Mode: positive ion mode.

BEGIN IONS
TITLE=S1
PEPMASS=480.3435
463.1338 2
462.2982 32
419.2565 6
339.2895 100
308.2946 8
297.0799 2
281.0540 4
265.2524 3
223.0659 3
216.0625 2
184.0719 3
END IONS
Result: Tentative composition C24H51NO6P+. Observed at 120 s.
Assigned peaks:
339.2895 = C21H39O3+
308.2946 = C20H38NO+

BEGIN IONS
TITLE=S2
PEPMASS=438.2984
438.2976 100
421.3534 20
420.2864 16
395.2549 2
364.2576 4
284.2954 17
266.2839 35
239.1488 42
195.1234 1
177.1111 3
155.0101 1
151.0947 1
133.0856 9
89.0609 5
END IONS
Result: Tentative composition C21H45NO6P+. Observed at 122 s.
Assigned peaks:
438.2976 = C21H45NO6P+ precursor
420.2864 = C21H43NO5P+ (loss of H2O)
284.2954 = C18H38NO+
266.2839 = C18H36N+

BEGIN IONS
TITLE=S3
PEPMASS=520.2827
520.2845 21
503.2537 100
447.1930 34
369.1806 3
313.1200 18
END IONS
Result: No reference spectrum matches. Formula: undetermined. Mass differences fit NH3 to 503.2537. Observed at 123 s.

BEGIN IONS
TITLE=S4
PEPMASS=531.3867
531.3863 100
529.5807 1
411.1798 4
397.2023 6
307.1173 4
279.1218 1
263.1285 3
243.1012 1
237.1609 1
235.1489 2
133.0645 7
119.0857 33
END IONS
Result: Likely formula C27H56O8 ([M+Na]+, ion C27H56NaO8+). Likely class: Organooxygen compounds. Another ion of the same compound would help confirm this. Observed at 123 s.
Assigned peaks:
531.3863 = C27H56NaO8+ precursor
133.0645 = C9H9O+
119.0857 = C9H11+

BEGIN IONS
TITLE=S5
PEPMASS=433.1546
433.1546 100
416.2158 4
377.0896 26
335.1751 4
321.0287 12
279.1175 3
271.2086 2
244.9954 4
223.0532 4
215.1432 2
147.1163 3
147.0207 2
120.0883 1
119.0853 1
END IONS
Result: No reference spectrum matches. Formula: undetermined. Mass differences fit C4H8 to 377.0896. Small ions: 147.1163 C11H15+, 119.0853 C9H11+. Observed at 125 s.

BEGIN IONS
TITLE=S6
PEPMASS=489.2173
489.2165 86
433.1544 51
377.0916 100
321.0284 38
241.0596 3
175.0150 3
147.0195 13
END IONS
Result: Tentative composition C23H39O7P2+. Another ion of the same compound would help confirm this. Observed at 125 s.
Assigned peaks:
489.2165 = C23H39O7P2+ precursor
433.1544 = C19H31O7P2+ (loss of C4H8)
377.0916 = C15H23O7P2+
321.0284 = C11H15O7P2+
147.0195 = C5H8O3P+

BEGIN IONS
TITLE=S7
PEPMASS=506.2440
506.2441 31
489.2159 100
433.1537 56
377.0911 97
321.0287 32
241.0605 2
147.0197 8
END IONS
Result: Likely formula C23H38O7P2 ([M+NH4]+, ion C23H42NO7P2+). Observed at 125 s.
Structure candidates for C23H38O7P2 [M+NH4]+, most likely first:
CC(C)(C)c1cc(C(C)(C)C)c(OP2OCC3(CO2)COP(=O)(O)OC3)c(C(C)(C)C)c1 (in silico) 0.18
not listed 0.82
Assigned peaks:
506.2441 = C23H42NO7P2+ precursor
489.2159 = C23H39O7P2+ (loss of NH3)
433.1537 = C19H31O7P2+ (loss of C4H11N)
377.0911 = C15H23O7P2+
321.0287 = C11H15O7P2+
147.0197 = C5H8O3P+

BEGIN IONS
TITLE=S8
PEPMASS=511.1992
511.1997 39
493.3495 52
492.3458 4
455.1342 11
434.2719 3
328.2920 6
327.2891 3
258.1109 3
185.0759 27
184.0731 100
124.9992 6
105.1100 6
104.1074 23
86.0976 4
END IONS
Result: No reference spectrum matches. Formula: undetermined. Mass differences fit C4H8 to 455.1342. Small ions: 104.1074 C5H14NO+. Possible markers: 104.1074 (choline). Observed at 125 s.

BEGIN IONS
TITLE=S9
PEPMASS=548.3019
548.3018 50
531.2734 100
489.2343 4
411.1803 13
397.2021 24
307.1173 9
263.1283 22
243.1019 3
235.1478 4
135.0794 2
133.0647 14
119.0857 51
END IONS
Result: Likely formula C33H38O6 ([M+NH4]+, ion C33H42NO6+). Observed at 125 s.
Assigned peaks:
548.3018 = C33H42NO6+ precursor
531.2734 = C33H39O6+ (loss of NH3)
411.1803 = C24H27O6+
397.2021 = C24H29O5+
307.1173 = C16H19O6+
263.1283 = C15H19O4+
235.1478 = C18H19+
133.0647 = C9H9O+
119.0857 = C9H11+

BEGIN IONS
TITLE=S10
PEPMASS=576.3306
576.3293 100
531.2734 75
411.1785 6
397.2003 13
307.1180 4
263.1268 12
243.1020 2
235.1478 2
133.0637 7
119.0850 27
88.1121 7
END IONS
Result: Tentative composition C28H51NO9P+. Another ion of the same compound would help confirm this. Observed at 126 s.
Assigned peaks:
576.3293 = C28H51NO9P+ precursor
531.2734 = C26H44O9P+ (loss of C2H7N)
411.1785 = C17H32O9P+
307.1180 = C16H19O6+
263.1268 = C15H19O4+
133.0637 = C9H9O+
119.0850 = C9H11+
88.1121 = C5H14N+

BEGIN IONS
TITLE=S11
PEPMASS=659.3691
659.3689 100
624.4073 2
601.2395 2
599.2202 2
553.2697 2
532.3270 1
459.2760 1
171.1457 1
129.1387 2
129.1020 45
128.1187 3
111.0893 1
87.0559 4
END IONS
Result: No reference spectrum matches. Formula: undetermined. Small ions: 129.1387 C7H17N2+, 87.0559 C3H7N2O+. Observed at 131 s.

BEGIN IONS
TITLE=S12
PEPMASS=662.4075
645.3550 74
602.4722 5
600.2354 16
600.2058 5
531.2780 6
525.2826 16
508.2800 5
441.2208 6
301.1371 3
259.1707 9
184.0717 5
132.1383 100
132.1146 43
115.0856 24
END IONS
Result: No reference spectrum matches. Formula: undetermined. Small ions: 132.1383 C7H18NO+, 115.0856 C5H11N2O+. Observed at 131 s.

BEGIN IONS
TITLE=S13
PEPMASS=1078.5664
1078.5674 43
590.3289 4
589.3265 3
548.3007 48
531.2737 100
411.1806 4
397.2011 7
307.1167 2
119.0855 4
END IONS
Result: Tentative composition C66H80NO12+. Another ion of the same compound would help confirm this. Some main peaks are unassigned, so the spectrum may be mixed. Observed at 132 s.

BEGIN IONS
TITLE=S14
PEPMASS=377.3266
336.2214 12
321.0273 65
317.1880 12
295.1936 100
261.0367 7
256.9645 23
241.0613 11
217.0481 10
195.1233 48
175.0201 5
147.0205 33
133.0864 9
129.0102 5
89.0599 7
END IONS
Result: Tentative composition C21H45O5+. This scan alone may not settle the call. Observed at 132 s.

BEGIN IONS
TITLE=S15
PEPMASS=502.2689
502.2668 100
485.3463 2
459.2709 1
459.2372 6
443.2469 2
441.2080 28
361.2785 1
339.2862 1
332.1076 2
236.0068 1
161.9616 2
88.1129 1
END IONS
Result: Tentative composition C23H46KNO6P+. Another ion of the same compound would help confirm this. Observed at 133 s.

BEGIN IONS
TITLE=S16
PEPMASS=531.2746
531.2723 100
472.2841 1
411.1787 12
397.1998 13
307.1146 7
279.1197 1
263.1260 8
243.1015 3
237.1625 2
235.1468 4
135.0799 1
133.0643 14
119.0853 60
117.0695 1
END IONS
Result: Tentative composition C33H39O6+. Another ion of the same compound would help confirm this. Observed at 133 s.
Assigned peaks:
531.2723 = C33H39O6+ precursor
411.1787 = C24H27O6+
397.1998 = C24H29O5+
263.1260 = C15H19O4+
243.1015 = C15H15O3+
235.1468 = C18H19+
133.0643 = C9H9O+
119.0853 = C9H11+

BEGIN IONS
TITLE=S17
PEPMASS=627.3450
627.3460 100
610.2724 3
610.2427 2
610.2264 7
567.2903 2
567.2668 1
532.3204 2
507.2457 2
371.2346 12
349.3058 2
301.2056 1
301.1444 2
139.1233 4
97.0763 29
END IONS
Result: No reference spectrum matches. Formula: undetermined. Small ions: 139.1233 C8H15N2+, 97.0763 C5H9N2+. Observed at 133 s.

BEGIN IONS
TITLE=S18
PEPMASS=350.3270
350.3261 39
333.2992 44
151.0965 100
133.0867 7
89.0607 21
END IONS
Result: [M+NH4]+ of C19H40O4; a weak lead is 2-[2-(2-tridecoxyethoxy)ethoxy]ethanol, CCCCCCCCCCCCCOCCOCCOCCO or something close to it. Likely class: Organooxygen compounds. Observed at 135 s.
Structure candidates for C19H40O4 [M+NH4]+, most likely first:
2-[2-(2-tridecoxyethoxy)ethoxy]ethanol, CCCCCCCCCCCCCOCCOCCOCCO 0.51
not listed 0.49
Assigned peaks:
350.3261 = C19H44NO4+ precursor
333.2992 = C19H41O4+ (loss of NH3)
151.0965 = C6H15O4+

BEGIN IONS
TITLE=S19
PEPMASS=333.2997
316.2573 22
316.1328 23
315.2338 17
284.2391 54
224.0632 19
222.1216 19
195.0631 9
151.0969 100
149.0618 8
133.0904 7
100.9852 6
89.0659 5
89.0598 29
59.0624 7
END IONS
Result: Tentative composition C19H41O4+. Observed at 137 s.

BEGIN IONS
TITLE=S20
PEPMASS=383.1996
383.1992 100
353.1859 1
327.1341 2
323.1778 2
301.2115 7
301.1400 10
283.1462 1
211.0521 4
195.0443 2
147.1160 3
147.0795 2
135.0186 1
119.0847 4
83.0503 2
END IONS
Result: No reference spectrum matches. Formula: undetermined. Mass differences fit C2H4O2 to 323.1778. Small ions: 147.1160 C11H15+, 119.0847 C9H11+. Observed at 138 s.

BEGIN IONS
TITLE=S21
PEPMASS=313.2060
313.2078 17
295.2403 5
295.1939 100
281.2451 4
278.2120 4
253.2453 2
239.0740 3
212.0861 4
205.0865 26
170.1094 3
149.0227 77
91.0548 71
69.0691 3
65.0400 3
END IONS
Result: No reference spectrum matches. Formula: undetermined. Mass differences fit H2O to 295.1939. Small ions: 91.0548 C7H7+. Possible markers: 91.0548 (benzyl or tropylium). Observed at 140 s.

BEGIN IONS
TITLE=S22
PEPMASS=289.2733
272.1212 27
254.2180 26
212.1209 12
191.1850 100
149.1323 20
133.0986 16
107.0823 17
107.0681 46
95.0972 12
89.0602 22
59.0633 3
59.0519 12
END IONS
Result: Tentative composition C17H37O3+. This scan alone may not settle the call. Observed at 142 s.

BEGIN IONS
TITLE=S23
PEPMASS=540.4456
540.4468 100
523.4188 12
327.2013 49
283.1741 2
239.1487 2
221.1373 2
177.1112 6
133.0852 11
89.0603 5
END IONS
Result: Likely formula C28H58O8 ([M+NH4]+, ion C28H62NO8+). Observed at 143 s.
Structure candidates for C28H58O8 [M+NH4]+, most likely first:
CCCCCCCCCCCCCCOCCOCCOCCOCCOCCOCCOCCO 0.26
CCCCCCCCCCCCC(C)OCCOCCOCCOCCOCCOCCOCCO (in silico) 0.06
not listed 0.68
Assigned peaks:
540.4468 = C28H62NO8+ precursor
523.4188 = C28H59O8+ (loss of NH3)
327.2013 = C14H31O8+

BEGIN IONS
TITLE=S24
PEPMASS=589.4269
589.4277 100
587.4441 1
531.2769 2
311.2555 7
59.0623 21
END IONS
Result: Tentative composition C30H62NaO9+. Another ion of the same compound would help confirm this. Observed at 144 s.

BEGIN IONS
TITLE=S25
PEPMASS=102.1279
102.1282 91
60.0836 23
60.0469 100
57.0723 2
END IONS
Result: Tentative composition C6H16N+. Observed at 145 s.

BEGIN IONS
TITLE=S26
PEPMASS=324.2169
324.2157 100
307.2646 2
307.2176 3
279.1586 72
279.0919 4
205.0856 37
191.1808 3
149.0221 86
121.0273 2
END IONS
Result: Ion formula C18H30NO4+; adduct and structure open. This scan alone may not settle the call. Observed at 145 s.
Assigned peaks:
324.2157 = C18H30NO4+ precursor
279.1586 = C16H23O4+ (loss of C2H7N)
149.0221 = C8H5O3+

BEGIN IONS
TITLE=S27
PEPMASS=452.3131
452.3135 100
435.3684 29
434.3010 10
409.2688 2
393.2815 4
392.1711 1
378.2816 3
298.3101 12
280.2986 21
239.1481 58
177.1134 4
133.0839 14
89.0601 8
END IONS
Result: Tentative composition C22H47NO6P+. This scan alone may not settle the call. Observed at 146 s.

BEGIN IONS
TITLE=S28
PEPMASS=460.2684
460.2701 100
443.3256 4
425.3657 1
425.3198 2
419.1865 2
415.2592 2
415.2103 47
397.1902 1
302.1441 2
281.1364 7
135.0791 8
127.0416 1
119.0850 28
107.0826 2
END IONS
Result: Tentative composition C26H38NO6+. Observed at 146 s.
Assigned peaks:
460.2701 = C26H38NO6+ precursor
415.2103 = C24H31O6+ (loss of C2H7N)
281.1364 = C15H21O5+
119.0850 = C9H11+

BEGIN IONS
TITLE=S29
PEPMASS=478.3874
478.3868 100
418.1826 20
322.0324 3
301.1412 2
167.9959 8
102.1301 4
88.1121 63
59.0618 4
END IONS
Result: Ion formula C29H52NO4+; adduct and structure open. This scan alone may not settle the call. Observed at 146 s.
Assigned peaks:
478.3868 = C29H52NO4+ precursor
88.1121 = C5H14N+

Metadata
Species: Mus musculus
Sample: time: 16 weeks of age; strain: C57BL/6; material: sciatic nerve; treatment: high-fat diet plus streptozotocin
Title: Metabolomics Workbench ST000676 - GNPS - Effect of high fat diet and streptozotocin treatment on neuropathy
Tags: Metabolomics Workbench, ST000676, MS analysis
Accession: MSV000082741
